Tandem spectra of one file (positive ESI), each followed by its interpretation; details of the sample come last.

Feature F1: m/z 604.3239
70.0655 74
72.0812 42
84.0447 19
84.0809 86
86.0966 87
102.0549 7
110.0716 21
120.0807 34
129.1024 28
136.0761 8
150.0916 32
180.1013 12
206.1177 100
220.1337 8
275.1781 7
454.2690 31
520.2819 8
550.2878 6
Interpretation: By mass alone: 150.0916 C9H12NO+, 136.0761 C8H10NO+, 129.1024 C6H13N2O+, 120.0807 C8H10N+, 110.0716 C5H8N3+, 102.0549 C4H8NO2+, 86.0966 C5H12N+, 84.0809 C5H10N+, 84.0447 C4H6NO+, 72.0812 C4H10N+, 70.0655 C4H8N+. Possible markers: 120.0807 (phenylalanine immonium), 110.0716 (histidine immonium), 86.0966 (leucine or isoleucine immonium). RT 2.7 min.

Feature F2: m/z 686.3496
70.0655 100 C4H8N+
72.0812 40 C4H10N+
84.0446 20 C4H6NO+
84.0811 26 C5H10N+
86.0967 84 C5H12N+
101.0706 7 C4H9N2O+
104.0531 6
110.0713 10 C5H8N3+
120.0809 10 C8H10N+
127.0868 24 C6H11N2O+
129.1028 26 C6H13N2O+
136.0764 8 C8H10NO+
143.1181 8 C7H15N2O+
155.0817 8 C7H11N2O2+
169.0976 10 C8H13N2O2+
212.1043 7 C12H15NNaO+
564.1558 6
578.2639 6
Interpretation: Ion formula probably C31H49N7NaO9+. This ion alone may not settle the call. RT 2.9 min.

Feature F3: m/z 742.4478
70.0655 21 C4H8N+
84.0445 26 C4H6NO+
86.0965 100 C5H12N+
101.0708 33 C4H9N2O+
128.0816 8 C5H10N3O+
129.0656 15 C5H9N2O2+
129.1028 8 C6H13N2O+
131.1182 22 C6H15N2O+
132.1017 9 C6H14NO2+
146.0925 12 C5H12N3O2+
225.1235 14 C11H17N2O3+
239.1138 18
240.0980 24 C10H14N3O4+
242.1499 33 C11H20N3O3+
257.1243 28
353.1820 11 C16H25N4O5+
370.2090 10 C16H28N5O5+
483.2938 9
Interpretation: Ion formula probably C38H60N7O8+. This scan alone may not settle the call. RT 2.9 min.

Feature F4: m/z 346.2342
70.0654 20 C4H8N+
72.0810 12 C4H10N+
74.0604 15 C3H8NO+
84.0809 20 C5H10N+
86.0965 100 C5H12N+
110.0712 5 C5H8N3+
120.0808 13 C8H10N+
123.0439 18 C7H7O2+
125.1072 3
129.1024 12 C6H13N2O+
132.1022 10 C6H14NO2+
142.1226 18 C8H16NO+
152.1073 5 C9H14NO+
169.1340 8 C9H17N2O+
187.1444 38 C9H19N2O2+
197.1297 4
215.1397 31 C10H19N2O3+
233.1491 20 C10H21N2O4+
Interpretation: Tentatively Thr-Leu-Ile, CCC(C)C(NC(=O)C(CC(C)C)NC(=O)C(N)C(C)O)C(=O)O or a related isomer (C16H31N3O5, [M+H]+). RT 2.7 min.
Possible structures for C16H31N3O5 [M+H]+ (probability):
  Thr-Ile-Ile, CCC(C)C(NC(=O)C(NC(=O)C(N)C(C)O)C(C)CC)C(=O)O (13%)
  Thr-Ile-Leu, CCC(C)C(NC(=O)C(N)C(C)O)C(=O)NC(CC(C)C)C(=O)O (7%)
  Thr-Leu-Ile, CCC(C)C(NC(=O)C(CC(C)C)NC(=O)C(N)C(C)O)C(=O)O (5%)
  not listed (75%)

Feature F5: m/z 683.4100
70.0655 100 C4H8N+
72.0812 50 C4H10N+
84.0444 19 C4H6NO+
84.0810 6 C5H10N+
86.0965 59 C5H12N+
87.0557 18 C3H7N2O+
101.0706 6 C4H9N2O+
102.0548 7 C4H8NO2+
110.0714 21 C5H8N3+
120.0809 19 C8H10N+
127.0857 6
129.1024 27 C6H13N2O+
143.1179 6 C7H15N2O+
171.1129 11 C8H15N2O2+
173.1289 6 C8H17N2O2+
183.1493 32 C10H19N2O+
211.1439 28 C11H19N2O2+
310.2123 6 C16H28N3O3+
Interpretation: Ion formula probably C31H55N8O9+. RT 2.8 min.

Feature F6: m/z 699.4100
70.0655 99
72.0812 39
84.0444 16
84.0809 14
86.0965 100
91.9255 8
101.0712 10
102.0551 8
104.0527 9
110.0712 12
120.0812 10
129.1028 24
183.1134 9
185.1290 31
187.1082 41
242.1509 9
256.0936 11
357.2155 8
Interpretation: By mass alone: 129.1028 C6H13N2O+, 120.0812 C8H10N+, 110.0712 C5H8N3+, 102.0551 C4H8NO2+, 101.0712 C4H9N2O+, 86.0965 C5H12N+, 84.0809 C5H10N+, 84.0444 C4H6NO+, 72.0812 C4H10N+, 70.0655 C4H8N+. Possible markers: 86.0965 (leucine or isoleucine immonium), 84.0444 (glutamate or glutamine fragment), 70.0655 (proline immonium). RT 2.7 min.

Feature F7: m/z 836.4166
70.0654 83 C4H8N+
84.0448 9 C4H6NO+
86.0966 100 C5H12N+
115.0868 8 C5H11N2O+
116.0711 7 C5H10NO2+
141.1025 56 C7H13N2O+
161.0925 13 C6H13N2O3+
167.0820 11 C8H11N2O2+
169.0976 96 C8H13N2O2+
182.0814 14 C9H12NO3+
189.0867 7 C7H13N2O4+
212.1029 13 C9H14N3O3+
228.1354 12
240.1348 38 C11H18N3O3+
266.1119 11
354.1792 8
416.2149 9
421.2116 47
Interpretation: Ion formula probably C37H58N9O13+. Likely class: Carboxylic acids and derivatives. RT 2.6 min.

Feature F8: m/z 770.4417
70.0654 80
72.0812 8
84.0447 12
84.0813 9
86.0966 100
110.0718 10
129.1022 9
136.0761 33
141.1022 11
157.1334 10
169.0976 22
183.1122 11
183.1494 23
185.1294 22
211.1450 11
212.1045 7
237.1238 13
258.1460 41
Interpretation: By mass alone: 169.0976 C8H13N2O2+, 141.1022 C7H13N2O+, 136.0761 C8H10NO+, 129.1022 C6H13N2O+, 86.0966 C5H12N+, 84.0813 C5H10N+, 84.0447 C4H6NO+, 72.0812 C4H10N+, 70.0654 C4H8N+. Possible markers: 136.0761 (tyrosine immonium), 86.0966 (leucine or isoleucine immonium), 70.0654 (proline immonium). RT 2.8 min.

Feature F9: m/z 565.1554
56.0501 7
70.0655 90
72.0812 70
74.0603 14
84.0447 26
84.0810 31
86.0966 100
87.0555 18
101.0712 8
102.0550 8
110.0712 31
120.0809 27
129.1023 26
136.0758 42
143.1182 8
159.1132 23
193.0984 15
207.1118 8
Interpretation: By mass alone: 159.1132 C7H15N2O2+, 143.1182 C7H15N2O+, 136.0758 C8H10NO+, 129.1023 C6H13N2O+, 120.0809 C8H10N+, 110.0712 C5H8N3+, 102.0550 C4H8NO2+, 101.0712 C4H9N2O+, 87.0555 C3H7N2O+, 86.0966 C5H12N+, 84.0810 C5H10N+, 84.0447 C4H6NO+, 74.0603 C3H8NO+, 72.0812 C4H10N+, 70.0655 C4H8N+, 56.0501 C3H6N+. Possible markers: 136.0758 (tyrosine immonium), 120.0809 (phenylalanine immonium), 110.0712 (histidine immonium). RT 2.7 min.

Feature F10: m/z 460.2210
70.0655 28 C4H8N+
72.0811 19 C4H10N+
84.0444 7 C4H6NO+
84.0809 11 C5H10N+
86.0966 48 C5H12N+
110.0713 14 C5H8N3+
116.0706 7 C5H10NO2+
120.0809 11 C8H10N+
129.1023 12 C6H13N2O+
130.0863 3 C6H12NO2+
136.0757 6 C8H10NO+
159.0914 3 C10H11N2+
169.1332 3 C9H17N2O+
173.1283 3 C8H17N2O2+
201.1237 3 C9H17N2O3+
245.1310 2
314.1825 10
460.2209 100 C25H31N3NaO4+ precursor
Interpretation: Ion C25H31N3NaO4+, likely [M+Na]+ of C25H31N3O4; structure open. RT 2.8 min.
Possible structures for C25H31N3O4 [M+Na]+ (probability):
  Dicoumaroyl Spermidine, O=C(C=Cc1ccc(O)cc1)NCCCCNCCCNC(=O)C=Cc1ccc(O)cc1 (14%)
  O=C1CC(c2ccc(O)cc2)NCCCN(C(=O)C=Cc2ccc(O)cc2)CCCCN1 (13%)
  Lunarine, O=C1CCC23C=CC(=O)NCCCCNCCCNC(=O)C=Cc4ccc(c2c4)OC3C1 (8%)
  not listed (65%)

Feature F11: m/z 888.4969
70.0655 33 C4H8N+
72.0812 100 C4H10N+
84.0809 31 C5H10N+
86.0966 41 C5H12N+
115.0869 11 C5H11N2O+
129.1022 33 C6H13N2O+
141.1025 10 C7H13N2O+
143.0815 13 C6H11N2O2+
143.1185 10 C7H15N2O+
147.1132 12 C6H15N2O2+
159.0921 94 C10H11N2+
204.1345 31 C8H18N3O3+
211.1440 9 C11H19N2O2+
216.0987 21
242.1502 9 C11H20N3O3+
258.1439 8
287.1348 9
390.2134 22
Interpretation: Ion formula probably C41H66N11O11+. RT 2.8 min.

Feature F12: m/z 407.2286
70.0655 18 C4H8N+
72.0812 7 C4H10N+
84.0446 6 C4H6NO+
84.0809 14 C5H10N+
86.0965 100 C5H12N+
101.0709 5 C4H9N2O+
110.0713 8 C5H8N3+
120.0808 24 C8H10N+
129.0656 4 C5H9N2O2+
129.1022 34 C6H13N2O+
132.1024 3
166.0862 8 C9H12NO2+
196.1445 7 C10H18N3O+
197.1289 6 C10H17N2O2+
214.1560 3
215.1386 5 C10H19N2O3+
231.1131 4 C13H15N2O2+
242.1503 4
Interpretation: Tentatively Leu-Gln-Phe, CC(C)CC(N)C(=O)NC(CCC(N)=O)C(=O)NC(Cc1ccccc1)C(=O)O or a related isomer (C20H30N4O5, [M+H]+). Likely class: Polypeptides. RT 2.9 min.
Possible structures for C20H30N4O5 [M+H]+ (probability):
  Gln-Ile-Phe, CCC(C)C(NC(=O)C(N)CCC(N)=O)C(=O)NC(Cc1ccccc1)C(=O)O (8%)
  Leu-Gln-Phe, CC(C)CC(N)C(=O)NC(CCC(N)=O)C(=O)NC(Cc1ccccc1)C(=O)O (5%)
  Ile-Gln-Phe, CCC(C)C(N)C(=O)NC(CCC(N)=O)C(=O)NC(Cc1ccccc1)C(=O)O (4%)
  not listed (83%)

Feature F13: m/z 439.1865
70.0655 46 C4H8N+
72.0811 93 C4H10N+
84.0809 35 C5H10N+
86.0966 87 C5H12N+
110.0714 13
120.0810 22 C8H10N+
129.1022 34 C6H13N2O+
147.0442 73 C9H7O2+
201.0549 100 C12H9O3+
204.1023 70 C12H14NO2+
256.0605 69 C14H10NO4+
275.1756 16 C16H23N2O2+
291.0648 15 C18H11O4+
292.2018 36
298.1072 23 C17H16NO4+
323.0923 43 C19H15O5+
422.1604 38 C24H24NO6+ loss of NH3
439.1876 75 C24H27N2O6+ precursor
Interpretation: Ion formula probably C24H27N2O6+. This scan alone may not settle the call. RT 2.9 min.

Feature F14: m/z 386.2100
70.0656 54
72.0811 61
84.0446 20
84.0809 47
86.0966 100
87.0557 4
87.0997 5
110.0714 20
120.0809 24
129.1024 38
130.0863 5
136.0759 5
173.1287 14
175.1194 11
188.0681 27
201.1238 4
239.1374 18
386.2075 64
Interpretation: By mass alone: 173.1287 C8H17N2O2+, 136.0759 C8H10NO+, 129.1024 C6H13N2O+, 120.0809 C8H10N+, 110.0714 C5H8N3+, 86.0966 C5H12N+, 84.0809 C5H10N+, 84.0446 C4H6NO+, 72.0811 C4H10N+, 70.0656 C4H8N+. Possible markers: 120.0809 (phenylalanine immonium), 110.0714 (histidine immonium), 86.0966 (leucine or isoleucine immonium). RT 2.7 min.

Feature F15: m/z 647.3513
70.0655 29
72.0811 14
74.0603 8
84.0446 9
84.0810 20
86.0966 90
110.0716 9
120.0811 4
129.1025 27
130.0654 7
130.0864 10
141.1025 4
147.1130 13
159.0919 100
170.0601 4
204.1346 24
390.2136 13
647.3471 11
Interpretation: By mass alone: 159.0919 C10H11N2+, 147.1130 C6H15N2O2+, 130.0864 C6H12NO2+, 130.0654 C9H8N+, 129.1025 C6H13N2O+, 86.0966 C5H12N+, 84.0810 C5H10N+, 84.0446 C4H6NO+, 74.0603 C3H8NO+, 72.0811 C4H10N+, 70.0655 C4H8N+. Possible markers: 159.0919 (tryptophan immonium), 86.0966 (leucine or isoleucine immonium), 84.0810 (lysine or pipecolate immonium). RT 2.8 min.

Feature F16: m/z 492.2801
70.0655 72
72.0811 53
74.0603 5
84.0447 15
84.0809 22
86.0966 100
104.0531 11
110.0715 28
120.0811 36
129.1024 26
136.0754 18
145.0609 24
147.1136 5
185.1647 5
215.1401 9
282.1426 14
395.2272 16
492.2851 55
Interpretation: By mass alone: 145.0609 C5H9N2O3+, 129.1024 C6H13N2O+, 120.0811 C8H10N+, 110.0715 C5H8N3+, 86.0966 C5H12N+, 84.0809 C5H10N+, 84.0447 C4H6NO+, 74.0603 C3H8NO+, 72.0811 C4H10N+, 70.0655 C4H8N+. Possible markers: 120.0811 (phenylalanine immonium), 110.0715 (histidine immonium), 86.0966 (leucine or isoleucine immonium). RT 2.9 min.

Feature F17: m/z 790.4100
70.0655 100 C4H8N+
72.0810 46 C4H10N+
84.0446 23 C4H6NO+
86.0967 60 C5H12N+
101.0712 11 C4H9N2O+
115.0864 11 C5H11N2O+
120.0807 49 C8H10N+
129.1032 7 C6H13N2O+
141.1024 34 C7H13N2O+
143.0815 8 C6H11N2O2+
165.1022 14 C9H13N2O+
169.0975 58 C8H13N2O2+
212.1035 13 C9H14N3O3+
240.1344 27 C11H18N3O3+
300.1913 14 C14H26N3O4+
376.8393 7
387.2210 8
421.2093 12
Interpretation: Ion formula probably C36H56N9O11+. RT 2.7 min.
Possible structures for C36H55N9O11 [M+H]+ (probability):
  CC(C)CC(NC(=O)C(C)NC(=O)C1CCCN1C(=O)C(CO)NC(=O)C(CCC(N)=O)NC(=O)C(CCC(N)=O)NC(=O)C(N)Cc1ccccc1)C(=O)O (in silico) (11%)
  not listed (89%)

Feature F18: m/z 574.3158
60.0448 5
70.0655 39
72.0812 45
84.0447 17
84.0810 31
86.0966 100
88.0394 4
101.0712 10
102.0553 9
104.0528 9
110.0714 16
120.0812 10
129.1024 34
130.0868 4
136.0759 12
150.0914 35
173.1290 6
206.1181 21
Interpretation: By mass alone: 173.1290 C8H17N2O2+, 150.0914 C9H12NO+, 136.0759 C8H10NO+, 129.1024 C6H13N2O+, 120.0812 C8H10N+, 110.0714 C5H8N3+, 102.0553 C4H8NO2+, 101.0712 C4H9N2O+, 86.0966 C5H12N+, 84.0810 C5H10N+, 84.0447 C4H6NO+, 72.0812 C4H10N+, 70.0655 C4H8N+, 60.0448 C2H6NO+. Possible markers: 110.0714 (histidine immonium), 86.0966 (leucine or isoleucine immonium), 84.0810 (lysine or pipecolate immonium). Tentative formulas, best first: C27H48N3O8S+, score 0.46. RT 2.7 min.

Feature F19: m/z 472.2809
70.0655 29 C4H8N+
72.0811 100 C4H10N+
84.0445 7 C4H6NO+
84.0808 15 C5H10N+
86.0965 51 C5H12N+
107.0493 15 C7H7O+
110.0710 9 C5H8N3+
112.1121 7 C7H14N+
120.0811 12 C8H10N+
129.1025 20 C6H13N2O+
137.0599 20 C8H9O2+
179.0704 8 C10H11O3+
205.1342 15 C12H17N2O+
206.1178 94 C12H16NO2+
235.1439 17 C13H19N2O2+
236.1283 92 C13H18NO3+
455.2510 9
472.2808 76 C26H38N3O5+ precursor
Interpretation: Ion C26H38N3O5+, likely [M+H]+ of C26H37N3O5; structure open. Likely class: Phenols. This scan alone may not settle the call. RT 2.7 min.
Possible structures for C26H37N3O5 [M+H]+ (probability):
  COc1cc(CCC(=O)NCCCN(CCCCN)C(=O)CCc2ccc(O)cc2)ccc1O (in silico) (10%)
  COc1cc(CCC(=O)N(CCCCN)CCCNC(=O)CCc2ccc(O)cc2)ccc1O (in silico) (4%)
  not listed (86%)

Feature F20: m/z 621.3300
55.0548 6 C4H7+
70.0655 52 C4H8N+
72.0811 100 C4H10N+
84.0446 16 C4H6NO+
84.0810 4 C5H10N+
86.0966 39 C5H12N+
101.0711 5 C4H9N2O+
110.0714 14 C5H8N3+
117.1025 20 C5H13N2O+
120.0807 22 C8H10N+
129.1022 18 C6H13N2O+
136.0760 16 C8H10NO+
166.0866 14 C9H12NO2+
183.1499 4 C10H19N2O+
201.1233 13 C9H17N2O3+
211.1073 20 C10H15N2O3+
228.1347 41 C10H18N3O3+
357.1776 30 C15H25N4O6+
Interpretation: Ion formula probably C26H49N6O9S+. This scan alone may not settle the call. RT 2.7 min.

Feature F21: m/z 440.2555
70.0655 76 C4H8N+
72.0812 88 C4H10N+
74.0604 7 C3H8NO+
84.0445 26 C4H6NO+
84.0810 52 C5H10N+
86.0966 96 C5H12N+
102.0551 8 C4H8NO2+
110.0714 26 C5H8N3+
120.0810 68 C8H10N+
129.1024 46 C6H13N2O+
136.0760 15 C8H10NO+
147.0445 46 C9H7O2+
206.1178 100 C12H16NO2+
223.1443 9 C12H19N2O2+
277.1913 31 C16H25N2O2+
294.2182 61 C16H28N3O2+
326.1718 13
440.2546 42 C25H34N3O4+ precursor
Interpretation: Ion C25H34N3O4+, likely [M+H]+ of C25H33N3O4; structure open. This scan alone may not settle the call. RT 2.6 min.

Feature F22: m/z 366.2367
70.0655 28 C4H8N+
72.0811 33 C4H10N+
84.0445 7 C4H6NO+
84.0807 14 C5H10N+
86.0966 42 C5H12N+
110.0716 16 C5H8N3+
120.0811 13 C8H10N+
129.1022 13 C6H13N2O+
130.0863 3 C6H12NO2+
136.0756 8 C8H10NO+
138.0555 7 C7H8NO2+
140.0688 7 C5H11NNaO2+
154.0837 16 C6H13NNaO2+
164.0683 8 C7H11NNaO2+
171.1488 3 C9H19N2O+
172.1528 4
253.1522 44 C11H22N2NaO3+
366.2366 100 C17H33N3NaO4+ precursor
Interpretation: Ion C17H33N3NaO4+, likely [M+Na]+ of C17H33N3O4; structure open. RT 2.7 min.

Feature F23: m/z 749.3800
70.0655 100 C4H8N+
72.0811 73 C4H10N+
84.0445 12 C4H6NO+
84.0810 28 C5H10N+
86.0965 49 C5H12N+
101.0711 13 C4H9N2O+
110.0713 23 C5H8N3+
120.0810 10 C8H10N+
129.1021 13 C6H13N2O+
141.1025 31 C7H13N2O+
157.0975 11 C7H13N2O2+
166.0867 9 C9H12NO2+
169.0969 44 C8H13N2O2+
173.0924 9 C7H13N2O3+
185.0912 9
256.1279 14
270.1448 26 C12H20N3O4+
435.2230 23
Interpretation: Ion C34H53N8O11+, likely [M+H]+ of C34H52N8O11; structure open. Likely class: Polypeptides. RT 2.8 min.

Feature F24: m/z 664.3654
70.0654 100 C4H8N+
72.0811 27 C4H10N+
84.0445 23 C4H6NO+
84.0809 25 C5H10N+
86.0966 67 C5H12N+
110.0712 33 C5H8N3+
120.0810 7 C8H10N+
129.1023 32 C6H13N2O+
136.0759 47 C8H10NO+
141.1019 6 C7H13N2O+
183.1495 20 C10H19N2O+
193.0975 9 C10H13N2O2+
211.1438 7 C11H19N2O2+
330.2010 6
335.2053 7
478.2630 17 C18H36N7O8+
565.2958 31
664.3635 65 C31H50N7O9+ precursor
Interpretation: Ion formula probably C31H50N7O9+. This scan alone may not settle the call. RT 2.8 min.

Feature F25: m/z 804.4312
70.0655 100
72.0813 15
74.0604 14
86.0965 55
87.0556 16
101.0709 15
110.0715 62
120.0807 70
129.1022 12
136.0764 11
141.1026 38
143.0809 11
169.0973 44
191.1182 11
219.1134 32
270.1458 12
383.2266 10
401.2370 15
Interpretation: By mass alone: 169.0973 C8H13N2O2+, 143.0809 C6H11N2O2+, 141.1026 C7H13N2O+, 136.0764 C8H10NO+, 129.1022 C6H13N2O+, 120.0807 C8H10N+, 110.0715 C5H8N3+, 101.0709 C4H9N2O+, 87.0556 C3H7N2O+, 86.0965 C5H12N+, 74.0604 C3H8NO+, 72.0813 C4H10N+, 70.0655 C4H8N+. Possible markers: 120.0807 (phenylalanine immonium), 110.0715 (histidine immonium), 86.0965 (leucine or isoleucine immonium). RT 2.9 min.

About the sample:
Organism: Mus musculus
Instrument: Q Exactive
Study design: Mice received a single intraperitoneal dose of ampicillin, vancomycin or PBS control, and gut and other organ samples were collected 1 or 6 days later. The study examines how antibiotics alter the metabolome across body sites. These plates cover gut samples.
Extract: methanol-water (1:1)
Material: stomach
Method: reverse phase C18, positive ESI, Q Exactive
Dataset: ABX 3D Mouse Plates 1-16
MassIVE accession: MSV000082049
